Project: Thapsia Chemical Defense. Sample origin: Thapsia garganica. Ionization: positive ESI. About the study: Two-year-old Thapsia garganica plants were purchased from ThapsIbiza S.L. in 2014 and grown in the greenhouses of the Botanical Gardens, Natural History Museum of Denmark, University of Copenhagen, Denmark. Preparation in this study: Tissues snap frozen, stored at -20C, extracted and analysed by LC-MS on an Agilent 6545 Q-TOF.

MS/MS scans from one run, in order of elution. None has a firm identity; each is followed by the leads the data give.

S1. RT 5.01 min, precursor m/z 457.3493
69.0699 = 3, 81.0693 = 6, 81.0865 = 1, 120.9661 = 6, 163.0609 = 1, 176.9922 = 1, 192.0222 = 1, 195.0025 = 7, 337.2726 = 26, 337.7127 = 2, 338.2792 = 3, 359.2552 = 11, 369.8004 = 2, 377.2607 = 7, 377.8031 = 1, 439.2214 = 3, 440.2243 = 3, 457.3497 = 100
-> Tentative composition C26H49O6+. This scan alone may not settle the call.
Structure candidates for C26H48O6 [M+H]+, most likely first: CC(C)CCCCCCCOC(=O)OC1CCC(OC(=O)OCCCCCC(C)C)CC1, p=0.16; CC(C)CCCCCCCCOC(=O)OC1CCC(OC(=O)OCCCCC(C)C)CC1, p=0.04; CC(C)CCCCCCOC(=O)OC1CCC(OC(=O)OCCCCCCC(C)C)CC1, p=0.04; other, p=0.76
Peak formulas, by exact mass: 69.0699 = C5H9+; 81.0693 = C6H9+; 337.2726 = C21H37O3+; 359.2552 = C23H35O3+ loss of C3H14O3; 457.3497 = C26H49O6+ (precursor)

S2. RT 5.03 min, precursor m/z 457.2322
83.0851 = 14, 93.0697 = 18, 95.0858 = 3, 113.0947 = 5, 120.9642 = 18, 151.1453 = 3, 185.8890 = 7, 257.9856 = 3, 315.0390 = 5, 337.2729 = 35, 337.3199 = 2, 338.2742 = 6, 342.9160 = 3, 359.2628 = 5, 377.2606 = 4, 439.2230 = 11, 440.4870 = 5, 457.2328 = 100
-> Tentative composition C21H39NaO7P+.

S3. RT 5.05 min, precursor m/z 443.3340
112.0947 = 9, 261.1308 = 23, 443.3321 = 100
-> C23H48NaO6+; most likely C23H48O6 as [M+Na]+. No structure assigned. This scan alone may not settle the call.
Structure candidates for C23H48O6 [M+Na]+, most likely first: CCCCCCCCCCCC(C)OCCOCCOCCOCCOCCO (in silico), p=0.05; 2-[2-[2-[2-(2-tridecoxyethoxy)ethoxy]ethoxy]ethoxy]ethanol, CCCCCCCCCCCCCOCCOCCOCCOCCOCCO, p=0.05; CCCCCCCCCC(CCC)OCCOCCOCCOCCOCCO, p=0.03; other, p=0.87
Peak formulas, by exact mass: 261.1308 = C10H22NaO6+; 443.3321 = C23H48NaO6+ (precursor)

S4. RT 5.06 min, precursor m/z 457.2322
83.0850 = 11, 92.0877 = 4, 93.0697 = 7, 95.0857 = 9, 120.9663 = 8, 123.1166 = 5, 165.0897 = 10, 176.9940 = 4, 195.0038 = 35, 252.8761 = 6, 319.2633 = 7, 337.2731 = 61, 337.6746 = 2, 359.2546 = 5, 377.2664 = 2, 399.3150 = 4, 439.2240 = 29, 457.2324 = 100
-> The ion is C21H39NaO7P+.
Peak formulas, by exact mass: 83.0850 = C6H11+; 93.0697 = C7H9+; 95.0857 = C7H11+; 123.1166 = C9H15+; 165.0897 = C10H13O2+; 359.2546 = C21H36NaO3+ loss of H3PO4; 439.2240 = C21H37NaO6P+ loss of H2O; 457.2324 = C21H39NaO7P+ (precursor)

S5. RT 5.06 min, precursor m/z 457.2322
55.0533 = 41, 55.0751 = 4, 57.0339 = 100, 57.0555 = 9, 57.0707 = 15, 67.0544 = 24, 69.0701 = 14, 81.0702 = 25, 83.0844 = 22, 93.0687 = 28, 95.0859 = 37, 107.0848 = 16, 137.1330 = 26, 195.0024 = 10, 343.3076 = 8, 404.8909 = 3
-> Tentatively the lipid LPA 18:2 (C21H39O7P, [M+Na]+). This scan alone may not settle the call.
Peak formulas, by exact mass: 55.0533 = C4H7+; 57.0339 = C3H5O+; 57.0707 = C4H9+; 67.0544 = C5H7+; 69.0701 = C5H9+; 81.0702 = C6H9+; 83.0844 = C6H11+; 93.0687 = C7H9+; 95.0859 = C7H11+; 107.0848 = C8H11+; 137.1330 = C10H17+; 195.0024 = C3H9NaO6P+

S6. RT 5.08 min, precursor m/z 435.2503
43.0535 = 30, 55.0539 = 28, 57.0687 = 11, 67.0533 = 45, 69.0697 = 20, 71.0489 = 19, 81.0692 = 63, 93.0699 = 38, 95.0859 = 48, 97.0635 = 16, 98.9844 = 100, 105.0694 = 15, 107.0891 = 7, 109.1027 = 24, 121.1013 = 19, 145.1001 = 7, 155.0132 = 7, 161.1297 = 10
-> Tentatively the lipid LPA 18:2 (C21H39O7P, [M+H]+). This scan alone may not settle the call.
Peak formulas, by exact mass: 43.0535 = C3H7+; 55.0539 = C4H7+; 57.0687 = C4H9+; 67.0533 = C5H7+; 69.0697 = C5H9+; 71.0489 = C4H7O+; 81.0692 = C6H9+; 93.0699 = C7H9+; 95.0859 = C7H11+; 97.0635 = C6H9O+; 98.9844 = H4O4P+; 105.0694 = C8H9+; 121.1013 = C9H13+; 145.1001 = C11H13+

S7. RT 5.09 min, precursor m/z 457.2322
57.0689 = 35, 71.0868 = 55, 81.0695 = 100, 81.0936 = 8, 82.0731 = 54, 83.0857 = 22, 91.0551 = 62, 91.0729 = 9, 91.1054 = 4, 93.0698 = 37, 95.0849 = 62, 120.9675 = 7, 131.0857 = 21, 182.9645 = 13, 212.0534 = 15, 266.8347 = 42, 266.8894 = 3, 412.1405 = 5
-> Tentatively the lipid LPA 18:2 (C21H39O7P, [M+Na]+). This scan alone may not settle the call.
Peak formulas, by exact mass: 57.0689 = C4H9+; 81.0695 = C6H9+; 83.0857 = C6H11+; 91.0551 = C7H7+; 93.0698 = C7H9+; 95.0849 = C7H11+; 120.9675 = C2H2O4P+; 131.0857 = C10H11+

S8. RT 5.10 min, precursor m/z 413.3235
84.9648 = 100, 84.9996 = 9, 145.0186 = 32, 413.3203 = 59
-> Tentative composition C22H46NaO5+. This scan alone may not settle the call. Some main peaks are unassigned, so the spectrum may be mixed.

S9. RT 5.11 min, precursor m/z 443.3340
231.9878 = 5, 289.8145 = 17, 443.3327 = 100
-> Tentative composition C23H48NaO6+. This scan alone may not settle the call.

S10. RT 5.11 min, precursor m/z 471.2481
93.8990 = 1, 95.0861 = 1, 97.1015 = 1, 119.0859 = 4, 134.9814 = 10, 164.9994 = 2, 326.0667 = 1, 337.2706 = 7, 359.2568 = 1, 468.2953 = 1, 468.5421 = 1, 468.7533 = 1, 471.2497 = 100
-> C22H41NaO7P+; most likely C22H41O7P as [M+Na]+. No structure assigned. This scan alone may not settle the call.
Structure candidates for C22H41O7P [M+Na]+, most likely first: CCCCCC=CCC=CCCCCCCCC(=O)OCC(O)COP(=O)(O)OC, p=0.37; CCCCCC=CCC=CCCCCCCCC(=O)OC(CO)COP(=O)(O)OC (in silico), p=0.04; other, p=0.59
Peak formulas, by exact mass: 95.0861 = C7H11+; 97.1015 = C7H13+; 119.0859 = C9H11+; 134.9814 = CH5NaO4P+; 359.2568 = C21H36NaO3+; 471.2497 = C22H41NaO7P+ (precursor)

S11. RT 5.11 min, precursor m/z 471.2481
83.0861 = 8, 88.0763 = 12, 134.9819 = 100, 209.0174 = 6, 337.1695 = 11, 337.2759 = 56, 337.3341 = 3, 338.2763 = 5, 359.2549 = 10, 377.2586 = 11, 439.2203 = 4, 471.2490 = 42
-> [M+Na]+ of C22H41O7P; a weak lead is CCCCCC=CCC=CCCCCCCCC(=O)OCC(O)COP(=O)(O)OC or something close to it.
Structure candidates for C22H41O7P [M+Na]+, most likely first: CCCCCC=CCC=CCCCCCCCC(=O)OCC(O)COP(=O)(O)OC, p=0.28; CCCCCC=CCC=CCCCCCCCC(=O)OC(CO)COP(=O)(O)OC (in silico), p=0.06; other, p=0.66
Peak formulas, by exact mass: 83.0861 = C6H11+; 134.9819 = CH5NaO4P+; 209.0174 = C4H11NaO6P+; 359.2549 = C21H36NaO3+; 439.2203 = C21H37NaO6P+ loss of CH4O; 471.2490 = C22H41NaO7P+ (precursor)

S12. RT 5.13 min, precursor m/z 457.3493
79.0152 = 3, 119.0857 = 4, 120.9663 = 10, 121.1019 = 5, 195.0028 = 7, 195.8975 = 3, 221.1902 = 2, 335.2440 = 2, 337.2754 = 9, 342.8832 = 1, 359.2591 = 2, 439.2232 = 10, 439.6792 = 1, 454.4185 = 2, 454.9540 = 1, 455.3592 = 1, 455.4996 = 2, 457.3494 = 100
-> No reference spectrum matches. Formula: undetermined. Low-mass fragments fit 121.1019 C9H13+, 119.0857 C9H11+.

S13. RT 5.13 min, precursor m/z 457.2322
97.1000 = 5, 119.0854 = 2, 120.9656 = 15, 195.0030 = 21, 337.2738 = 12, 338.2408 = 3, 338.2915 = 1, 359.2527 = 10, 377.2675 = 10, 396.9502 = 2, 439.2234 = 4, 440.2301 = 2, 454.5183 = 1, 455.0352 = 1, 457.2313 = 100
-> Tentatively the lipid LPA 18:2 (C21H39O7P, [M+Na]+).
Peak formulas, by exact mass: 97.1000 = C7H13+; 119.0854 = C9H11+; 195.0030 = C3H9NaO6P+; 359.2527 = C21H36NaO3+ loss of H3PO4; 377.2675 = C21H38NaO4+ loss of HPO3; 439.2234 = C21H37NaO6P+ loss of H2O; 457.2313 = C21H39NaO7P+ (precursor)

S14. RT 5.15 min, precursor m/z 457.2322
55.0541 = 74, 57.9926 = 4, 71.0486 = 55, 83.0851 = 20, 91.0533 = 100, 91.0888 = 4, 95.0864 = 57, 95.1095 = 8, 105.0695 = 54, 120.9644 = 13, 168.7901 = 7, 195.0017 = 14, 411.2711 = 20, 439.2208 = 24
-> Tentatively the lipid LPA 18:2 (C21H39O7P, [M+Na]+). This scan alone may not settle the call.
Peak formulas, by exact mass: 55.0541 = C4H7+; 71.0486 = C4H7O+; 83.0851 = C6H11+; 91.0533 = C7H7+; 95.0864 = C7H11+; 105.0695 = C8H9+; 195.0017 = C3H9NaO6P+; 439.2208 = C21H37NaO6P+ loss of H2O

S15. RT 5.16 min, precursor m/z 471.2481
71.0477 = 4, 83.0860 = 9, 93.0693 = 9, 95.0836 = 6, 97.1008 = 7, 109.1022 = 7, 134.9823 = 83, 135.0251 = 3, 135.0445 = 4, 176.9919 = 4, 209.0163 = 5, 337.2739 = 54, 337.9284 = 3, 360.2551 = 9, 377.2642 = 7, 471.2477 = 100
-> [M+Na]+ of C22H41O7P; a weak lead is CCCCCC=CCC=CCCCCCCCC(=O)OCC(O)COP(=O)(O)OC or something close to it.
Structure candidates for C22H41O7P [M+Na]+, most likely first: CCCCCC=CCC=CCCCCCCCC(=O)OCC(O)COP(=O)(O)OC, p=0.32; CCCCCC=CCC=CCCCCCCCC(=O)OC(CO)COP(=O)(O)OC (in silico), p=0.05; other, p=0.63
Peak formulas, by exact mass: 71.0477 = C4H7O+; 83.0860 = C6H11+; 93.0693 = C7H9+; 97.1008 = C7H13+; 134.9823 = CH5NaO4P+; 135.0445 = C8H7O2+; 176.9919 = C3H7NaO5P+; 337.2739 = C21H37O3+; 377.2642 = C21H38NaO4+ loss of CH3O3P; 471.2477 = C22H41NaO7P+ (precursor)

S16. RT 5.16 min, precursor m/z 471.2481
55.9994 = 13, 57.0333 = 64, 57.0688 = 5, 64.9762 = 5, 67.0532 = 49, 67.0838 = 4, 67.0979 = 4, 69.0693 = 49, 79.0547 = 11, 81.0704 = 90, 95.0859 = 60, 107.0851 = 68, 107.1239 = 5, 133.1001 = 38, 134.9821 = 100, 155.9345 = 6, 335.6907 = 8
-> C22H41NaO7P+; most likely C22H41O7P as [M+Na]+. No structure assigned. This scan alone may not settle the call.
Structure candidates for C22H41O7P [M+Na]+, most likely first: CCCCCC=CCC=CCCCCCCCC(=O)OCC(O)COP(=O)(O)OC, p=0.37; CCCCCC=CCC=CCCCCCCCC(=O)OC(CO)COP(=O)(O)OC (in silico), p=0.04; other, p=0.59
Peak formulas, by exact mass: 57.0333 = C3H5O+; 57.0688 = C4H9+; 67.0532 = C5H7+; 69.0693 = C5H9+; 79.0547 = C6H7+; 81.0704 = C6H9+; 95.0859 = C7H11+; 107.0851 = C8H11+; 133.1001 = C10H13+; 134.9821 = CH5NaO4P+

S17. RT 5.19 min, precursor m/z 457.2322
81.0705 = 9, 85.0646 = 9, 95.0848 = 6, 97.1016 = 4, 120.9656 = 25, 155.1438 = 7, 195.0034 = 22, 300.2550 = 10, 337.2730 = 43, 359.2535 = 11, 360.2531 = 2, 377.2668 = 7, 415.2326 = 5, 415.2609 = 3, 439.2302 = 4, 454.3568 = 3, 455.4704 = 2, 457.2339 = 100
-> The ion is C21H39NaO7P+.

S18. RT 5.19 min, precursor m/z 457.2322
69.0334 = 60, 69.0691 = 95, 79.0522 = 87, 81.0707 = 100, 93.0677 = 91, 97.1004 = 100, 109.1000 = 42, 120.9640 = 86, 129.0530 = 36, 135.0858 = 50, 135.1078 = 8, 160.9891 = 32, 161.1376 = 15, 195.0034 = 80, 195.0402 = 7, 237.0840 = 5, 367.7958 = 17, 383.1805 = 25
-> Tentatively the lipid LPA 18:2 (C21H39O7P, [M+Na]+). This scan alone may not settle the call.
Peak formulas, by exact mass: 69.0334 = C4H5O+; 69.0691 = C5H9+; 81.0707 = C6H9+; 97.1004 = C7H13+; 109.1000 = C8H13+; 129.0530 = C4H10NaO3+; 237.0840 = C7H19NaO5P+

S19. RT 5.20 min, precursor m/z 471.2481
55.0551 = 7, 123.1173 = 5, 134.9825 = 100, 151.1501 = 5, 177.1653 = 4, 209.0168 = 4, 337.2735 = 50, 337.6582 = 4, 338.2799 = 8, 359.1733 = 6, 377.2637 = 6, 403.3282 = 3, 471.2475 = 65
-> [M+Na]+ of C22H41O7P; a weak lead is CCCCCC=CCC=CCCCCCCCC(=O)OCC(O)COP(=O)(O)OC or something close to it. Likely class: Glycerophospholipids.
Structure candidates for C22H41O7P [M+Na]+, most likely first: CCCCCC=CCC=CCCCCCCCC(=O)OCC(O)COP(=O)(O)OC, p=0.28; CCCCCC=CCC=CCCCCCCCC(=O)OC(CO)COP(=O)(O)OC (in silico), p=0.06; other, p=0.66
Peak formulas, by exact mass: 55.0551 = C4H7+; 123.1173 = C9H15+; 134.9825 = CH5NaO4P+; 209.0168 = C4H11NaO6P+; 337.2735 = C21H37O3+; 377.2637 = C21H38NaO4+ loss of CH3O3P; 471.2475 = C22H41NaO7P+ (precursor)

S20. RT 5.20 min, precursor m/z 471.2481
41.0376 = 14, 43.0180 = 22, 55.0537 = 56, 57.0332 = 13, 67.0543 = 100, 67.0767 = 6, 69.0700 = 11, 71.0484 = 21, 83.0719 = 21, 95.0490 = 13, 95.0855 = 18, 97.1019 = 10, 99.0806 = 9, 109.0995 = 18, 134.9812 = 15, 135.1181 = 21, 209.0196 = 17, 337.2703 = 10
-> C22H41NaO7P+; most likely C22H41O7P as [M+Na]+. No structure assigned. Likely class: Glycerophospholipids. This scan alone may not settle the call.
Structure candidates for C22H41O7P [M+Na]+, most likely first: CCCCCC=CCC=CCCCCCCCC(=O)OCC(O)COP(=O)(O)OC, p=0.37; CCCCCC=CCC=CCCCCCCCC(=O)OC(CO)COP(=O)(O)OC (in silico), p=0.04; other, p=0.59
Peak formulas, by exact mass: 41.0376 = C3H5+; 43.0180 = C2H3O+; 55.0537 = C4H7+; 57.0332 = C3H5O+; 67.0543 = C5H7+; 69.0700 = C5H9+; 71.0484 = C4H7O+; 95.0490 = C6H7O+; 95.0855 = C7H11+; 97.1019 = C7H13+; 99.0806 = C6H11O+; 134.9812 = CH5NaO4P+

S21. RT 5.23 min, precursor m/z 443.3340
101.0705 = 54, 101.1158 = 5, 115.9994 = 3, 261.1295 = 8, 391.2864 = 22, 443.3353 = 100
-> Tentative composition C23H48NaO6+. This scan alone may not settle the call.

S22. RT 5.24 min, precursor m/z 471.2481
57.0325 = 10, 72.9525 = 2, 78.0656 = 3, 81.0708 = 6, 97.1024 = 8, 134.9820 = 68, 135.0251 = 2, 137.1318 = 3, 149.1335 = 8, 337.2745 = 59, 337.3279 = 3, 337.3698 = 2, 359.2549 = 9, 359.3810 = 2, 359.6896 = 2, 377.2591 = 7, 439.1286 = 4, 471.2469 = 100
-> [M+Na]+ of C22H41O7P; a weak lead is CCCCCC=CCC=CCCCCCCCC(=O)OCC(O)COP(=O)(O)OC or something close to it.
Structure candidates for C22H41O7P [M+Na]+, most likely first: CCCCCC=CCC=CCCCCCCCC(=O)OCC(O)COP(=O)(O)OC, p=0.45; CCCCCC=CCC=CCCCCCCCC(=O)OC(CO)COP(=O)(O)OC (in silico), p=0.06; other, p=0.49
Peak formulas, by exact mass: 57.0325 = C3H5O+; 81.0708 = C6H9+; 134.9820 = CH5NaO4P+; 137.1318 = C10H17+; 337.2745 = C21H37O3+; 359.2549 = C21H36NaO3+; 471.2469 = C22H41NaO7P+ (precursor)

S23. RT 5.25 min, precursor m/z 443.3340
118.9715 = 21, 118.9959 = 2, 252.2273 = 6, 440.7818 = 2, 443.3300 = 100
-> Tentative composition C23H48NaO6+. This scan alone may not settle the call.

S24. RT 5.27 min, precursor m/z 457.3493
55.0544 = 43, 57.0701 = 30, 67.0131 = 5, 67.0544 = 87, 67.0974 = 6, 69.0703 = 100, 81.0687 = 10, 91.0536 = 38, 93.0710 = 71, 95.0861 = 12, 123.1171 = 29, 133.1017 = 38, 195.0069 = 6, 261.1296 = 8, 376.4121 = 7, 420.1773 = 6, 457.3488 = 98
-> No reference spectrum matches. Formula: undetermined. Low-mass fragments fit 133.1017 C10H13+, 123.1171 C9H15+, 95.0861 C7H11+, 91.0536 C7H7+, 69.0703 C5H9+, 67.0544 C5H7+, 57.0701 C4H9+, 55.0544 C4H7+.

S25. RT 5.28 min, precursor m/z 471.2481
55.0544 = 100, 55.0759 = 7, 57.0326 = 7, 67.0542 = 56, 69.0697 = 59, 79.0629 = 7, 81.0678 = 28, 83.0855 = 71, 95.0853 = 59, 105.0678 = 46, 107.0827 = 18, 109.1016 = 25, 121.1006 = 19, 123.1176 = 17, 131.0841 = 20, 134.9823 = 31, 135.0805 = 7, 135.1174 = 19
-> [M+Na]+ of C22H41O7P; a weak lead is CCCCCC=CCC=CCCCCCCCC(=O)OCC(O)COP(=O)(O)OC or something close to it. This scan alone may not settle the call.
Structure candidates for C22H41O7P [M+Na]+, most likely first: CCCCCC=CCC=CCCCCCCCC(=O)OCC(O)COP(=O)(O)OC, p=0.37; CCCCCC=CCC=CCCCCCCCC(=O)OC(CO)COP(=O)(O)OC (in silico), p=0.04; other, p=0.59
Peak formulas, by exact mass: 55.0544 = C4H7+; 57.0326 = C3H5O+; 67.0542 = C5H7+; 69.0697 = C5H9+; 83.0855 = C6H11+; 95.0853 = C7H11+; 109.1016 = C8H13+; 121.1006 = C9H13+; 123.1176 = C9H15+; 131.0841 = C10H11+; 134.9823 = CH5NaO4P+; 135.0805 = C9H11O+; 135.1174 = C10H15+
